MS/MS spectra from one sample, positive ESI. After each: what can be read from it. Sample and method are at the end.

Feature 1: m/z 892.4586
ABUNDANT [> 20 %]: 531.257	284.139 [C16H18N3O2+]	256.145 [C15H18N3O+]	248.124 [C9H18N3O5+]	171.149 [C9H19N2O+]	159.092 [C10H11N2+]	147.077 [C5H11N2O3+]	136.076 [C8H10NO+]	125.071 [C6H9N2O+]	86.097 [C5H12N+]	72.081 [C4H10N+]	70.066 [C4H8N+]. LESS ABUNDANT [5–20 %]: 513.246	385.189	268.129 [C12H18N3O4+]	261.124 [C14H17N2O3+]	233.129 [C13H17N2O2+]	230.114 [C9H16N3O4+]	199.145 [C10H19N2O2+]	130.065 [C9H8N+]	110.071 [C5H8N3+]	84.045 [C4H6NO+].
ID: Likely CC(C)C(N)C(=O)NC(C(=O)NC(Cc1ccc(O)cc1)C(=O)N1CCCC1C(=O)NC(Cc1c[nH]c2ccccc12)C(=O)NC(C(=O)NC(CCC(N)=O)C(=O)O)C(C)O)C(C)C or a close isomer (C44H61N9O11, [M+H]+). Likely class: Polypeptides. Confidence 0.77. Elutes at 193 s.
Chance of each structure for C44H61N9O11 [M+H]+: CC(C)C(N)C(=O)NC(C(=O)NC(Cc1ccc(O)cc1)C(=O)N1CCCC1C(=O)NC(Cc1c[nH]c2ccccc12)C(=O)NC(C(=O)NC(CCC(N)=O)C(=O)O)C(C)O)C(C)C 0.77; other 0.23

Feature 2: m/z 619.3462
ABUNDANT [> 20 %]: 332.161 [C17H22N3O4+]	314.150 [C17H20N3O3+]	245.129 [C14H17N2O2+]	217.134 [C13H17N2O+]	185.092 [C8H13N2O3+]	167.082 [C8H11N2O2+]	120.081 [C8H10N+]	86.097 [C5H12N+]	72.081 [C4H10N+]	70.066 [C4H8N+]. LESS ABUNDANT [5–20 %]: 619.346 [precursor]	445.246 [C23H33N4O5+]	427.234	417.250	397.246 [C19H33N4O5+]	298.176 [C14H24N3O4+]	280.166 [C14H22N3O3+]	201.124 [C9H17N2O3+]	175.108 [C7H15N2O3+]	173.129 [C8H17N2O2+]	157.097 [C7H13N2O2+]	84.045 [C4H6NO+].
ID: Ion C30H47N6O8+, likely [M+H]+ of C30H46N6O8; structure open. Confidence 0.74. Elutes at 191 s.
Chance of each structure for C30H46N6O8 [M+H]+: CC(C)CC(NC(=O)C(CO)NC(=O)C1CCCN1C(=O)C(N)Cc1ccccc1)C(=O)NC(C(=O)NCC(=O)O)C(C)C (in silico) 0.10; CCC(C)C(NC(=O)C(CO)NC(=O)C1CCCN1C(=O)C(N)Cc1ccccc1)C(=O)NC(C(=O)NCC(=O)O)C(C)C (in silico) 0.03; other 0.87

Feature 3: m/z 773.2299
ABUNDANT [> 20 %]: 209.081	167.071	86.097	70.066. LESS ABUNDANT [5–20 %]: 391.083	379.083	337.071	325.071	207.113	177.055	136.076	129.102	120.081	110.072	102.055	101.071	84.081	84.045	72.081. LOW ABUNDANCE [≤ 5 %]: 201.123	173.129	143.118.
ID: By mass alone: 136.076 C8H10NO+, 129.102 C6H13N2O+, 120.081 C8H10N+, 110.072 C5H8N3+, 102.055 C4H8NO2+, 101.071 C4H9N2O+, 86.097 C5H12N+, 84.081 C5H10N+, 84.045 C4H6NO+, 72.081 C4H10N+, 70.066 C4H8N+. Elutes at 192 s.

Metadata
Organism or sample type: Mus musculus
Acquired on: Q Exactive
This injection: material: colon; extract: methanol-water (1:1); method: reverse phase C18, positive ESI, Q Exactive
Project: ABX 3D Mouse Plates 1-16
Repository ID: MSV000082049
